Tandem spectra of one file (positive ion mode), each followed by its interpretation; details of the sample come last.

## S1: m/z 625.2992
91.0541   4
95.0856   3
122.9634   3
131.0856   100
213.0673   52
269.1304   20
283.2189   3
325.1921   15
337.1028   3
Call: C30H50KO11+; most likely C30H50O11 as [M+K]+. No structure assigned. Another ion of the same compound would help confirm this. Confidence 0.75. RT 296 s.
Peak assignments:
325.1921 = C20H30KO+
269.1304 = C16H22KO+
213.0673 = C12H14KO+
131.0856 = C10H11+

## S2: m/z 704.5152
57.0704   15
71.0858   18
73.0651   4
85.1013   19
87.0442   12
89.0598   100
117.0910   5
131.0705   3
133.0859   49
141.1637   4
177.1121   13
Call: Tentatively CCCCCCCCCCOCCOCCOCCOCCOCCOCCOCCOCCOCCOCCOCCOCCO or a related isomer (C34H70O13, [M+NH4]+). Likely class: Organooxygen compounds. Confidence 0.58. RT 314 s.
Possible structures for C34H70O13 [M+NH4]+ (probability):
CCCCCCCCCCOCCOCCOCCOCCOCCOCCOCCOCCOCCOCCOCCOCCO 58%
other 42%
Peak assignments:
177.1121 = C8H17O4+
133.0859 = C6H13O3+
117.0910 = C6H13O2+
89.0598 = C4H9O2+
87.0442 = C4H7O2+
85.1013 = C6H13+
73.0651 = C4H9O+
71.0858 = C5H11+
57.0704 = C4H9+

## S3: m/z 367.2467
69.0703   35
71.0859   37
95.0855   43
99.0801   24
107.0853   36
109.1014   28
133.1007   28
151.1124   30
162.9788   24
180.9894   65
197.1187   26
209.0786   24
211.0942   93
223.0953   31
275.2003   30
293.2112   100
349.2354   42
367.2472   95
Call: Best ion formula, uncertain: C21H35O5+. This scan alone may not settle the call. Confidence 0.77. RT 289 s.
Peak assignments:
367.2472 = precursor
293.2112 = C18H29O3+ (C3H6O2 lost)
275.2003 = C18H27O2+ (C3H8O3 lost)
151.1124 = C10H15O+
133.1007 = C10H13+
109.1014 = C8H13+
107.0853 = C8H11+
99.0801 = C6H11O+
95.0855 = C7H11+
71.0859 = C5H11+
69.0703 = C5H9+

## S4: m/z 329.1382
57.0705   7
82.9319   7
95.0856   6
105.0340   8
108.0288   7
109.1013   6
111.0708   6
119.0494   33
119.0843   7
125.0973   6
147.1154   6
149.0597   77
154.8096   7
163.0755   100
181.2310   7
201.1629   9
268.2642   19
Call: [M+H]+ of C19H20O5; best candidate, uncertain: 2-(2-benzoyloxyethoxy)ethyl 4-methylbenzoate, Cc1ccc(C(=O)OCCOCCOC(=O)c2ccccc2)cc1. Likely class: Benzene and substituted derivatives. Confidence 0.58. RT 307 s.
Possible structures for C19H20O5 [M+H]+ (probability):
2-(2-benzoyloxyethoxy)ethyl 4-methylbenzoate, Cc1ccc(C(=O)OCCOCCOC(=O)c2ccccc2)cc1 58%
other 42%
Peak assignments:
163.0755 = C10H11O2+ (C9H10O3 lost)
149.0597 = C9H9O2+ (C10H12O3 lost)
119.0494 = C8H7O+
109.1013 = C8H13+
105.0340 = C7H5O+
95.0856 = C7H11+
57.0705 = C4H9+

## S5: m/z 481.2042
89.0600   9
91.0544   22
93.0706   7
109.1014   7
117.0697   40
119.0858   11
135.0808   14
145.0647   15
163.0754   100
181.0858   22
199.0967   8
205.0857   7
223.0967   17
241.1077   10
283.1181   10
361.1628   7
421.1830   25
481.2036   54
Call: Tentative formulas, best first: C22H34NaO10+ (97% of fragment height). Losses from the precursor: C2H4O2 to 421.1830. Low-mass fragments fit 135.0808 C9H11O+, 119.0858 C9H11+, 117.0697 C9H9+, 109.1014 C8H13+, 91.0544 C7H7+, 89.0600 C4H9O2+. RT 290 s.

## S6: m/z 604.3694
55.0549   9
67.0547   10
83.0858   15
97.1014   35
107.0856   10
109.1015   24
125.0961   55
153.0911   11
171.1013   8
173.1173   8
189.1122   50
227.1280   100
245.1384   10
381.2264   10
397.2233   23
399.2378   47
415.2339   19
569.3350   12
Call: Best ion formula, uncertain: C30H54NO11+. RT 300 s.
Peak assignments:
415.2339 = C21H35O8+ (C9H19NO3 lost)
399.2378 = C21H35O7+
397.2233 = C21H33O7+
381.2264 = C21H33O6+
245.1384 = C12H21O5+
227.1280 = C12H19O4+
189.1122 = C9H17O4+
173.1173 = C9H17O3+
171.1013 = C9H15O3+
153.0911 = C9H13O2+
125.0961 = C8H13O+
109.1015 = C8H13+
107.0856 = C8H11+
97.1014 = C7H13+
83.0858 = C6H11+
67.0547 = C5H7+
55.0549 = C4H7+

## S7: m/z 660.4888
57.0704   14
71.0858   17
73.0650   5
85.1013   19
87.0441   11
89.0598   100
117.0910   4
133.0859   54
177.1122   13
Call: Tentatively CCCCCCCCCCOCCOCCOCCOCCOCCOCCOCCOCCOCCOCCOCCO or a related isomer (C32H66O12, [M+NH4]+). Confidence 0.61. RT 315 s.
Possible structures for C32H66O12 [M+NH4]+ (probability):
CCCCCCCCCCOCCOCCOCCOCCOCCOCCOCCOCCOCCOCCOCCO 61%
other 39%
Peak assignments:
177.1122 = C8H17O4+
133.0859 = C6H13O3+
117.0910 = C6H13O2+
89.0598 = C4H9O2+
87.0441 = C4H7O2+
85.1013 = C6H13+
73.0650 = C4H9O+
71.0858 = C5H11+
57.0704 = C4H9+

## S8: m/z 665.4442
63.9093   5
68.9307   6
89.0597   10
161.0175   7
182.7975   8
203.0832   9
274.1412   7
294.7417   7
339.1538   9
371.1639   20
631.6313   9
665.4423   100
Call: Ion formula C32H66NaO12+; adduct and structure open. Another ion of the same compound would help confirm this. RT 316 s.

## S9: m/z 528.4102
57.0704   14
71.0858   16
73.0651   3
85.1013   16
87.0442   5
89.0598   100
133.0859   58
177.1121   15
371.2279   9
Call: Likely CCCCCCCCCCOCCOCCOCCOCCOCCOCCOCCOCCO or a close isomer (C26H54O9, [M+NH4]+). Confidence 0.71. RT 315 s.
Possible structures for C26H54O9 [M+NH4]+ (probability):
CCCCCCCCCCOCCOCCOCCOCCOCCOCCOCCOCCO 71%
other 29%
Peak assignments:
371.2279 = C16H35O9+ (C10H23N lost)
177.1121 = C8H17O4+
133.0859 = C6H13O3+
89.0598 = C4H9O2+
87.0442 = C4H7O2+
85.1013 = C6H13+
71.0858 = C5H11+
57.0704 = C4H9+

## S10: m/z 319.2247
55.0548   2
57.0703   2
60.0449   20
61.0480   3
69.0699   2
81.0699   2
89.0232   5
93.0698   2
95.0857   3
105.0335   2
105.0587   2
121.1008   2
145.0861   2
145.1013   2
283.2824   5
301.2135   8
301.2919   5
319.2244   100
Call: Ion formula C18H32NaO3+; adduct and structure open. Another ion of the same compound would help confirm this. RT 298 s.

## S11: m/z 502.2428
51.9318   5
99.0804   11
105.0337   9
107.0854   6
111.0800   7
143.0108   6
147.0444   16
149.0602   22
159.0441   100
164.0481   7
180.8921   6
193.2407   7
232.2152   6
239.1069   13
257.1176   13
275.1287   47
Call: Best ion formula, uncertain: C27H36NO8+. This scan alone may not settle the call. Confidence 0.72. RT 297 s.
Peak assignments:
275.1287 = C16H19O4+
257.1176 = C16H17O3+
239.1069 = C16H15O2+
159.0441 = C10H7O2+
149.0602 = C9H9O2+
147.0444 = C9H7O2+
111.0800 = C7H11O+
107.0854 = C8H11+
105.0337 = C7H5O+
99.0804 = C6H11O+

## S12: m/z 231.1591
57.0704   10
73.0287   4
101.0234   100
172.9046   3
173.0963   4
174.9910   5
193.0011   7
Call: [M+H]+ of C12H22O4; best candidate, uncertain: Dibutyl succinate, CCCCOC(=O)CCC(=O)OCCCC. Confidence 0.59. RT 305 s.
Possible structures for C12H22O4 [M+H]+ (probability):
Dibutyl succinate, CCCCOC(=O)CCC(=O)OCCCC 59%
bis(2-methylpropyl) 2-methylpropanedioate, CC(C)COC(=O)C(C)C(=O)OCC(C)C 4%
other 37%
Peak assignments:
101.0234 = C4H5O3+ (C8H18O lost)
73.0287 = C3H5O2+ (C9H18O2 lost)
57.0704 = C4H9+ (C8H14O4 lost)

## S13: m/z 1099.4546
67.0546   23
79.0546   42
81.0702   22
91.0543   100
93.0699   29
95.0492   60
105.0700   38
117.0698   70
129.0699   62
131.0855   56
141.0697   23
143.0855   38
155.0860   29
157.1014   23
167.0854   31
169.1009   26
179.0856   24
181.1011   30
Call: Low-mass fragments fit 169.1009 C13H13+, 157.1014 C12H13+, 155.0860 C12H11+, 143.0855 C11H11+, 141.0697 C11H9+, 131.0855 C10H11+, 129.0699 C10H9+, 117.0698 C9H9+, 105.0700 C8H9+, 95.0492 C6H7O+, 93.0699 C7H9+, 91.0543 C7H7+, 81.0702 C6H9+, 79.0546 C6H7+, 67.0546 C5H7+. RT 294 s.

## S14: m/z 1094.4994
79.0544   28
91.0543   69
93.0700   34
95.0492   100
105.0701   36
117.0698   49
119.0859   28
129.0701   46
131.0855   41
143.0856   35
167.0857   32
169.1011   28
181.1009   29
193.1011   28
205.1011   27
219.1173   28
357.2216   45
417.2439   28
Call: Low-mass fragments fit 169.1011 C13H13+, 143.0856 C11H11+, 131.0855 C10H11+, 129.0701 C10H9+, 119.0859 C9H11+, 117.0698 C9H9+, 105.0701 C8H9+, 95.0492 C6H7O+, 93.0700 C7H9+, 91.0543 C7H7+, 79.0544 C6H7+. RT 296 s.

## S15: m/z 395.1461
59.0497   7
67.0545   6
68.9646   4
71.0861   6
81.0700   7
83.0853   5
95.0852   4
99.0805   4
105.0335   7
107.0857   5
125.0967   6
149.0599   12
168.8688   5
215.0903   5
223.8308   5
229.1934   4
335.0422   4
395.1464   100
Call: Best ion formula, uncertain: C21H24NaO6+. Confidence 0.70. RT 290 s.
Peak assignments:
395.1464 = precursor
149.0599 = C9H9O2+
125.0967 = C8H13O+
107.0857 = C8H11+
105.0335 = C7H5O+
99.0805 = C6H11O+
95.0852 = C7H11+
83.0853 = C6H11+
81.0700 = C6H9+
71.0861 = C5H11+
67.0545 = C5H7+
59.0497 = C3H7O+

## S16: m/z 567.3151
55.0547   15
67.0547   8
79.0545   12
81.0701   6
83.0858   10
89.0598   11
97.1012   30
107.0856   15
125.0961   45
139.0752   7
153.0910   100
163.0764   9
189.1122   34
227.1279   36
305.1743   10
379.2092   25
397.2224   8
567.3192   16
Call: Best ion formula, uncertain: C30H47O10+. Another ion of the same compound would help confirm this. Confidence 0.78. RT 284 s.
Peak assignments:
567.3192 = precursor
397.2224 = C21H33O7+ (C9H14O3 lost)
305.1743 = C18H25O4+
227.1279 = C12H19O4+
189.1122 = C9H17O4+
153.0910 = C9H13O2+
139.0752 = C8H11O2+
125.0961 = C8H13O+
107.0856 = C8H11+
97.1012 = C7H13+
89.0598 = C4H9O2+
83.0858 = C6H11+
81.0701 = C6H9+
79.0545 = C6H7+
67.0547 = C5H7+
55.0547 = C4H7+

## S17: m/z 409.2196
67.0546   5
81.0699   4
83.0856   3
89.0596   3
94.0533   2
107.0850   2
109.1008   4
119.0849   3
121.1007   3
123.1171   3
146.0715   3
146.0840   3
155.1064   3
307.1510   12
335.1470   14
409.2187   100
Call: Best ion formula, uncertain: C20H34NaO7+. Confidence 0.61. RT 311 s.
Peak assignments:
409.2187 = precursor
335.1470 = C16H24NaO6+ (C4H10O lost)
307.1510 = C15H24NaO5+ (C5H10O2 lost)
155.1064 = C9H15O2+
123.1171 = C9H15+
121.1007 = C9H13+
119.0849 = C9H11+
109.1008 = C8H13+
107.0850 = C8H11+
89.0596 = C4H9O2+
83.0856 = C6H11+
81.0699 = C6H9+
67.0546 = C5H7+

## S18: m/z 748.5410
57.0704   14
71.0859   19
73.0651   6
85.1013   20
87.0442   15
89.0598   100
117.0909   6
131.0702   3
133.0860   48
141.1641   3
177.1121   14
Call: Tentatively CCCCCCCCCCOCCOCCOCCOCCOCCOCCOCCOCCOCCOCCOCCOCCOCCO or a related isomer (C36H74O14, [M+NH4]+). Confidence 0.61. RT 314 s.
Possible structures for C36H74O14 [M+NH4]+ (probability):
CCCCCCCCCCOCCOCCOCCOCCOCCOCCOCCOCCOCCOCCOCCOCCOCCO 61%
other 39%
Peak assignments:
177.1121 = C8H17O4+
133.0860 = C6H13O3+
117.0909 = C6H13O2+
89.0598 = C4H9O2+
87.0442 = C4H7O2+
85.1013 = C6H13+
73.0651 = C4H9O+
71.0859 = C5H11+
57.0704 = C4H9+

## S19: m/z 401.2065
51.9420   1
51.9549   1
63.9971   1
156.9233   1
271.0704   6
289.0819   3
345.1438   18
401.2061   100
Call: Tentative formulas, best first: C22H29N2O5+ (68% of fragment height); C18H35NaO6P+ (68% of fragment height). If right, neutral C22H28N2O5, [M+H]+. Assuming C22H29N2O5+: peaks explained: 345.1438 C18H21N2O5+, 289.0819 C14H13N2O5+, 271.0704 C14H11N2O4+. Losses from the precursor: C4H8 to 345.1438. RT 308 s.

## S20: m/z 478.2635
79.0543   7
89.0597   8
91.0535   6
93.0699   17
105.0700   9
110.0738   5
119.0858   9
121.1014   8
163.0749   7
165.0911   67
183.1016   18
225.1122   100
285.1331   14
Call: Tentative formulas, best first: C22H40NO10+ (91% of fragment height). If right, neutral C22H36O10, [M+NH4]+. Assuming C22H40NO10+: fragments: 285.1331 C14H21O6+, 225.1122 C12H17O4+, 183.1016 C10H15O3+, 165.0911 C10H13O2+, 163.0749 C10H11O2+, 121.1014 C9H13+, 119.0858 C9H11+, 105.0700 C8H9+, 93.0699 C7H9+, 91.0535 C7H7+, 89.0597 C4H9O2+, 79.0543 C6H7+. RT 285 s.

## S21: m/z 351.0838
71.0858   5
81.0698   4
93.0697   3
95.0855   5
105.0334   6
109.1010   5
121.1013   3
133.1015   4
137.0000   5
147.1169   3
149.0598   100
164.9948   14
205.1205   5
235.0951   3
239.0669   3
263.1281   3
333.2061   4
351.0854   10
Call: Best ion formula, uncertain: C18H16NaO6+. Confidence 0.57. RT 297 s.
Peak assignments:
351.0854 = precursor
149.0598 = C9H9O2+
133.1015 = C10H13+
105.0334 = C7H5O+
95.0855 = C7H11+

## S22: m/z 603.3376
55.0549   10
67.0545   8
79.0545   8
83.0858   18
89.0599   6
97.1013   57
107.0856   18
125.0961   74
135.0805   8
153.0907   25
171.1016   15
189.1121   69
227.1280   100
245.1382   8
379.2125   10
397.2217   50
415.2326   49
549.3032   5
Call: Best ion formula, uncertain: C30H51O12+. RT 283 s.
Peak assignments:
415.2326 = C21H35O8+ (C9H16O4 lost)
397.2217 = C21H33O7+
379.2125 = C21H31O6+
245.1382 = C12H21O5+
227.1280 = C12H19O4+
189.1121 = C9H17O4+
171.1016 = C9H15O3+
153.0907 = C9H13O2+
135.0805 = C9H11O+
125.0961 = C8H13O+
107.0856 = C8H11+
97.1013 = C7H13+
89.0599 = C4H9O2+
83.0858 = C6H11+
79.0545 = C6H7+
67.0545 = C5H7+
55.0549 = C4H7+

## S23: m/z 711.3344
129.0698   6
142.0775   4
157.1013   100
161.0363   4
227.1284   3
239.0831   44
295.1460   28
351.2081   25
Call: Tentative formulas, best first: C37H52NaO12+ (92% of fragment height). If right, neutral C37H52O12, [M+Na]+. Assuming C37H52NaO12+: fragments: 157.1013 C12H13+, 129.0698 C10H9+. RT 301 s.

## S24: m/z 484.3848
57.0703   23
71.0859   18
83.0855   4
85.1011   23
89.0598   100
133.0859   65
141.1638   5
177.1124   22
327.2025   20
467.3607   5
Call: Tentatively CCCCCCCCCCOCCOCCOCCOCCOCCOCCOCCO or a related isomer (C24H50O8, [M+NH4]+). Confidence 0.67. RT 312 s.
Possible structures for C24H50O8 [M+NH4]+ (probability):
CCCCCCCCCCOCCOCCOCCOCCOCCOCCOCCO 67%
other 33%
Peak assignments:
177.1124 = C8H17O4+
141.1638 = C10H21+
133.0859 = C6H13O3+
89.0598 = C4H9O2+
85.1011 = C6H13+
71.0859 = C5H11+
57.0703 = C4H9+

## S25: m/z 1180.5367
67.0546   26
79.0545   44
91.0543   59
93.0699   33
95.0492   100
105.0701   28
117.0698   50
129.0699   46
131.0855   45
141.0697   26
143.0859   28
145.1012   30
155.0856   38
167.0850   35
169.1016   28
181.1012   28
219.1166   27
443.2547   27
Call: Low-mass fragments fit 169.1016 C13H13+, 155.0856 C12H11+, 145.1012 C11H13+, 143.0859 C11H11+, 141.0697 C11H9+, 131.0855 C10H11+, 129.0699 C10H9+, 117.0698 C9H9+, 105.0701 C8H9+, 95.0492 C6H7O+, 93.0699 C7H9+, 91.0543 C7H7+, 79.0545 C6H7+, 67.0546 C5H7+. RT 301 s.

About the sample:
Source: Homo sapiens
Instrument: Q Exactive
Material: nasal cavity swab
Clinical group: Staphylococcus aureus device infection
Treatment: bacteriophage therapy with antibiotics
Method: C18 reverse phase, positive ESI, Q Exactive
Time: day 7
Extract: ethanol-water (1:1)
Project: Bacteriophage
Tags: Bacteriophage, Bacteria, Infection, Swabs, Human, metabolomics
